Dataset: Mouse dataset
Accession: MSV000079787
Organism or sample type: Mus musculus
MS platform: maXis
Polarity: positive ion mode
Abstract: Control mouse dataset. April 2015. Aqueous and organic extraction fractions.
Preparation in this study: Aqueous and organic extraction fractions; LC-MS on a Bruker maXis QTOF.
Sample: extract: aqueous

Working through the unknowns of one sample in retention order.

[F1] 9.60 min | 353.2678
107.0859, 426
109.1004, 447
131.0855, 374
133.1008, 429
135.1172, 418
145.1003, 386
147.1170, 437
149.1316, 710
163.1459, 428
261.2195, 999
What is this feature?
A weak lead: MG 18:3, C21H36O4, [M+H]+.
Peak formulas, by exact mass: 107.0859 C8H11+; 109.1004 C8H13+; 131.0855 C10H11+; 133.1008 C10H13+; 135.1172 C10H15+; 145.1003 C11H13+; 147.1170 C11H15+; 149.1316 C11H17+; 261.2195 C18H29O+ loss of C3H8O3

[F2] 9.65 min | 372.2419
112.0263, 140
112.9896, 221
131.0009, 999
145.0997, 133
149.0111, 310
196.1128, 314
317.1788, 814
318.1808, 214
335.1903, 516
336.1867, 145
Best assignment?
Best ion formula, uncertain: C23H35NOP+. Possibly formed in the source. Some main peaks are unassigned, so the spectrum may be mixed.

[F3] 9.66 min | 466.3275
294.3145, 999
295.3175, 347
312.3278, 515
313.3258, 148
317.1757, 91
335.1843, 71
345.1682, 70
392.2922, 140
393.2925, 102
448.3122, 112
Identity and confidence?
A weak lead: LPE O-18:1, C23H48NO6P, [M+H]+.
Peak formulas, by exact mass: 294.3145 C20H40N+; 312.3278 C20H42NO+; 392.2922 C20H43NO4P+ loss of C3H6O2

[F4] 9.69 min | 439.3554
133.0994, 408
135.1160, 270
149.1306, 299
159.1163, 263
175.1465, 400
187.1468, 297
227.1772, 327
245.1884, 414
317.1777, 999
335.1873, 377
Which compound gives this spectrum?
Composition C30H47O2+; not identified further.
Peak formulas, by exact mass: 133.0994 C10H13+; 135.1160 C10H15+; 149.1306 C11H17+; 159.1163 C12H15+; 175.1465 C13H19+; 187.1468 C14H19+; 227.1772 C17H23+; 245.1884 C17H25O+

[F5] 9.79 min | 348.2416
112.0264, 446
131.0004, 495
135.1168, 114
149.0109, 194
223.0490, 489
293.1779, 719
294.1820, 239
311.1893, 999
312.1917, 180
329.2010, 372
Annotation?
Fragments with one fitting formula: 135.1168 C10H15+.

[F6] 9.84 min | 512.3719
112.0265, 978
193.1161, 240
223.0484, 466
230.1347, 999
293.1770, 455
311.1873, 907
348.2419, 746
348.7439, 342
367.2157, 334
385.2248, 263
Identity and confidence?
No annotation.

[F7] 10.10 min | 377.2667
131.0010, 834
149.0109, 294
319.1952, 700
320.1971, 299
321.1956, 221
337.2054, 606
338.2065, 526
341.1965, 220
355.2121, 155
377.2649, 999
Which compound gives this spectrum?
Best ion formula, uncertain: C23H37O4+. A better scan would help confirm this. Some main peaks are unassigned, so the spectrum may be mixed.

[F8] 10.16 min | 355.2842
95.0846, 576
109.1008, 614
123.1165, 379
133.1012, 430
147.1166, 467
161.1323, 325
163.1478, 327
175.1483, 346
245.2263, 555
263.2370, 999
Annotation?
Likely formula C21H38O4 ([M+H]+, ion C21H39O4+).
Peak formulas, by exact mass: 95.0846 C7H11+; 109.1008 C8H13+; 123.1165 C9H15+; 133.1012 C10H13+; 147.1166 C11H15+; 161.1323 C12H17+; 163.1478 C12H19+; 175.1483 C13H19+; 245.2263 C18H29+; 263.2370 C18H31O+ loss of C3H8O3
